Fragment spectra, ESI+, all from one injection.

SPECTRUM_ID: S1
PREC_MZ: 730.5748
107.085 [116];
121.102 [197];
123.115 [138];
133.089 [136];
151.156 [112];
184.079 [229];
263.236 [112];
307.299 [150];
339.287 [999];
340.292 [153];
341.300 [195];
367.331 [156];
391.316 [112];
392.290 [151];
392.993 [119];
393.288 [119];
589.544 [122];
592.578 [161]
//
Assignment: Likely formula C41H77O7P ([M+NH4]+, ion C41H81NO7P+). RT 793 s.

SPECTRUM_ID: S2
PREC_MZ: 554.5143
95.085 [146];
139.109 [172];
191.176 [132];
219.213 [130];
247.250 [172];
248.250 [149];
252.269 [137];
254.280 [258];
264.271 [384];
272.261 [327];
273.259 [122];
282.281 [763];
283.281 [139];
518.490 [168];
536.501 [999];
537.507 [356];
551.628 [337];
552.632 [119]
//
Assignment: Small ions: 95.085 C7H11+. RT 720 s.

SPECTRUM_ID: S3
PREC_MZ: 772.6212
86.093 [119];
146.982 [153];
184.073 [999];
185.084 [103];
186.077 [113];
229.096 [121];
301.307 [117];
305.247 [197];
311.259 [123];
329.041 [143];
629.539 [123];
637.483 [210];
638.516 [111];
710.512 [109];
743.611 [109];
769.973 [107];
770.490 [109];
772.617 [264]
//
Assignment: Probably PC O-36:2, C44H86NO7P, as [M+H]+. Estimated probability 0.74. RT 757 s.
Fragment ions: 772.617: C44H87NO7P+ (precursor); 311.259: C19H35O3+; 305.247: C20H33O2+; 185.084: C12H11NO+•; 184.073: C5H15NO4P+

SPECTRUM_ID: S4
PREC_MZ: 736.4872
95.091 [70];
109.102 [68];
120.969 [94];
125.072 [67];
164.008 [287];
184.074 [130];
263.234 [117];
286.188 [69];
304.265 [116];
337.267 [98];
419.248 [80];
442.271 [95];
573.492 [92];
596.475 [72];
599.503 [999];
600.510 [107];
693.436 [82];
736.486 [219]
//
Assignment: Tentative composition C39H72NNaO8P+. Class: Glycerophospholipids. Estimated probability 0.57. RT 717 s.
Fragment ions: 736.486: C39H72NNaO8P+ (precursor); 599.503: C37H68NaO4+; 304.265: C20H34NO+; 263.234: C16H32NaO+; 164.008: C2H8NNaO4P+; 120.969: C2H2O4P+; 109.102: C8H13+

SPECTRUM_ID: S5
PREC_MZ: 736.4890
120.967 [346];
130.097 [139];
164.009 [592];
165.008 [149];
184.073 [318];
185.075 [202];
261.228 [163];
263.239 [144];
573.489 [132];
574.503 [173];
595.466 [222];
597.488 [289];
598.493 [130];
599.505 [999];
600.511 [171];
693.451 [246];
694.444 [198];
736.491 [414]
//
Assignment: Tentative composition C39H72NNaO8P+. Class: Glycerophospholipids. Estimated probability 0.81. RT 790 s.
Fragment ions: 736.491: C39H72NNaO8P+ (precursor); 694.444: C36H66NNaO8P+ loss of C3H6; 693.451: C37H67NaO8P+ loss of C2H5N; 184.073: C10H11NNaO+; 164.009: C2H8NNaO4P+

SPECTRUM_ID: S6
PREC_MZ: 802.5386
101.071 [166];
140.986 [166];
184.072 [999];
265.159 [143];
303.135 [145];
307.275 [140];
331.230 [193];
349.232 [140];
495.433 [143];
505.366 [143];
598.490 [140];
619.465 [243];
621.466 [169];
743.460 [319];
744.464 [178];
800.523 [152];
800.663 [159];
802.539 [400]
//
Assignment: Likely formula C46H78NO9P ([M+H-H2O]+, ion C46H77NO8P+). Class: Glycerophospholipids. Estimated probability 0.74. RT 785 s.
Fragment ions: 802.539: C46H77NO8P+ (precursor); 744.464: C42H67NO8P+ loss of C4H10; 331.230: C24H29N+•; 303.135: C14H24O5P+; 265.159: C19H21O+; 184.072: C9H12O4+•

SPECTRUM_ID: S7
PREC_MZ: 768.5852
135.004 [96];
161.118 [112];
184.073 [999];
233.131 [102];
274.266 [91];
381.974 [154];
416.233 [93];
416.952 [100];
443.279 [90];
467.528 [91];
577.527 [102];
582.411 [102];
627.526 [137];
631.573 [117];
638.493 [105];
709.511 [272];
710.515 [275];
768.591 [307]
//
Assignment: Neutral losses: C3H9N to 709.511. Small ions: 161.118 C8H17O3+. RT 793 s.

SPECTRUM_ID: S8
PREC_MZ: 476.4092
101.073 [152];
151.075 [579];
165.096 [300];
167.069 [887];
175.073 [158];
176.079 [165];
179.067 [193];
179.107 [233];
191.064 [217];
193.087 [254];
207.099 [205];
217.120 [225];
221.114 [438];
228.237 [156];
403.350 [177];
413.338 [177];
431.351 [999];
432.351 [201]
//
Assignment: Tentative composition C30H54NO3+. RT 685 s.

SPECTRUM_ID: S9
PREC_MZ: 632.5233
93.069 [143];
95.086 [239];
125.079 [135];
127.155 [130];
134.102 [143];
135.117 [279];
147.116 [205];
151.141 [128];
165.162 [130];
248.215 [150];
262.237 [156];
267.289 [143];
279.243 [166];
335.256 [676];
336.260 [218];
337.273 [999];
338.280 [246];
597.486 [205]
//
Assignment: Tentative composition C39H70NO5+. RT 772 s.

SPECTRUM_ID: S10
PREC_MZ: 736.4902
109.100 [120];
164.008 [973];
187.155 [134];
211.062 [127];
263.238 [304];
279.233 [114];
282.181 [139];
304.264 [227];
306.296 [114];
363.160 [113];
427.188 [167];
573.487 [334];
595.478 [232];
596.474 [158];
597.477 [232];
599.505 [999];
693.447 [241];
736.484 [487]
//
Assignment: Tentatively the lipid PE 34:3 (C39H72NO8P, [M+Na]+). Estimated probability 0.64. RT 746 s.
Fragment ions: 736.484: C39H72NNaO8P+ (precursor); 693.447: C37H67NaO8P+ loss of C2H5N; 304.264: C20H34NO+; 279.233: C18H31O2+; 263.238: C18H31O+; 164.008: C2H8NNaO4P+

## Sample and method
Source given for the study: Homo sapiens
Mass spectrometer: maXis
Run details: food sample: FF5; material: fermented food
Project: CF Sputum vs. Food
Keywords: sputum
